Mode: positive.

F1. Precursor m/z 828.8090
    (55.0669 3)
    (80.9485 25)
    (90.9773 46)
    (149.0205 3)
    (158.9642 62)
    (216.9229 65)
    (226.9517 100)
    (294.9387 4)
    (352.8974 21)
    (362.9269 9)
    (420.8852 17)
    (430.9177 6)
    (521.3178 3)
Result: Probably not a sample metabolite as such: salt cluster ion, C11H11O22ClNa13+. Eluted at 7.6 min.

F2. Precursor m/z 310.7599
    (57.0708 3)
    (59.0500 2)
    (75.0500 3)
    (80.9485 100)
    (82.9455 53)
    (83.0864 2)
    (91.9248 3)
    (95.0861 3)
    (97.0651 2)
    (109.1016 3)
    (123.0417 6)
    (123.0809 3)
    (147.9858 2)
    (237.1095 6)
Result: Likely inorganic or metal-containing ion. Eluted at 4.1 min.

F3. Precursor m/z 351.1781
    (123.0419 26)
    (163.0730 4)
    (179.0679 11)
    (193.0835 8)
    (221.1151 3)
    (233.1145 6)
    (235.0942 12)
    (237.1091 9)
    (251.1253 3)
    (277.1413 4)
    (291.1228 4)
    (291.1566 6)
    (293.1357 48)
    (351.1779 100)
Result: Precursor loses C2H4O2 to 291.1566. Main product ions: 293.1357 C14H22NaO5+, 291.1566 C15H24NaO4+, 235.0942 C11H16NaO4+, 193.0835 C9H14NaO3+, 179.0679 C8H12NaO3+, 123.0419 C5H8NaO2+. C17H28NaO6+; most likely C17H28O6 as [M+Na]+. No structure assigned. Eluted at 7.2 min.

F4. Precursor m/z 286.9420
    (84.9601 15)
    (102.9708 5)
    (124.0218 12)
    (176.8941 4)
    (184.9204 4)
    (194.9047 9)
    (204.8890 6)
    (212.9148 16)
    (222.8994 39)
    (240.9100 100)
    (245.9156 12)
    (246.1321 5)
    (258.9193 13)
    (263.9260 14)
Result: Likely inorganic or metal-containing ion. Eluted at 3.9 min.

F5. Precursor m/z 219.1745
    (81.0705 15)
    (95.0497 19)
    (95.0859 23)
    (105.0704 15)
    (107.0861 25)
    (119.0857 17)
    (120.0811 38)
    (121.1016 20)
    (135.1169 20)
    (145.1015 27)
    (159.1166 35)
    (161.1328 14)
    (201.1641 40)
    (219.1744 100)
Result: Precursor loses H2O to 201.1641. Low-mass fragments fit 145.1015 C11H13+, 135.1169 C10H15+, 121.1016 C9H13+, 107.0861 C8H11+, 95.0859 C7H11+. Eluted at 0.2 min.

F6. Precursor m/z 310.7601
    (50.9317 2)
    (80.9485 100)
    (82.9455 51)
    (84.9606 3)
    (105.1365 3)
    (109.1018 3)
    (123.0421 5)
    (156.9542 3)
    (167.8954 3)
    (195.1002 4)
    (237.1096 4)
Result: Likely inorganic or metal-containing ion. Eluted at 2.9 min.

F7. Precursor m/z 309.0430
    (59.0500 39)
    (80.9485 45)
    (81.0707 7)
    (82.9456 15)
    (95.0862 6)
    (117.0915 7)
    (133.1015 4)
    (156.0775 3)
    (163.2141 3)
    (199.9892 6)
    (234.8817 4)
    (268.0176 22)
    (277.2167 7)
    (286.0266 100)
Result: Low-mass fragments fit 95.0862 C7H11+. Eluted at 0.4 min.

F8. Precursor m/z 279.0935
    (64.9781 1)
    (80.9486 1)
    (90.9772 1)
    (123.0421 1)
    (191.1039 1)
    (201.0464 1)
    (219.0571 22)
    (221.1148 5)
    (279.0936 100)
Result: Ion formula probably C18H16OP+. Eluted at 7.5 min.

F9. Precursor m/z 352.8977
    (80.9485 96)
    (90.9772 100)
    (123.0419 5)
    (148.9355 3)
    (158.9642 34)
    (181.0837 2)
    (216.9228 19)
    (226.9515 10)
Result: Likely inorganic or metal-containing ion. Eluted at 7.7 min.

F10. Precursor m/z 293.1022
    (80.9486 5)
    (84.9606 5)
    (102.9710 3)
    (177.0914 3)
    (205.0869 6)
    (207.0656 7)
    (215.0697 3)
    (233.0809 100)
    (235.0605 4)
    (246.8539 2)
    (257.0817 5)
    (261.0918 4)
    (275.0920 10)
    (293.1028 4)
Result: Precursor loses H2O to 275.0920, C2H4O2 to 233.0809. Fragment formulas: 275.0920 C15H15O5+, 257.0817 C15H13O4+, 233.0809 C13H13O4+, 207.0656 C11H11O4+, 205.0869 C12H13O3+. [M+H]+ of C15H16O6; a weak lead is LL-Z1640-6, COc1cc(O)c2c(=O)oc(CC(O)CC(C)=O)cc2c1 or something close to it. Eluted at 3.3 min.
Structure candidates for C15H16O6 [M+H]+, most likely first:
- 33% LL-Z1640-6, COc1cc(O)c2c(=O)oc(CC(O)CC(C)=O)cc2c1
- 10% Lunatinin C/D, CC(=O)CC(O)Cc1cc2cc(O)c(C)c(O)c2c(=O)o1
- 57% not listed

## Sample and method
Acquired on: Q Exactive
Material: phenylalanine-conjugated bile acid standard
Run type: standard
Dataset: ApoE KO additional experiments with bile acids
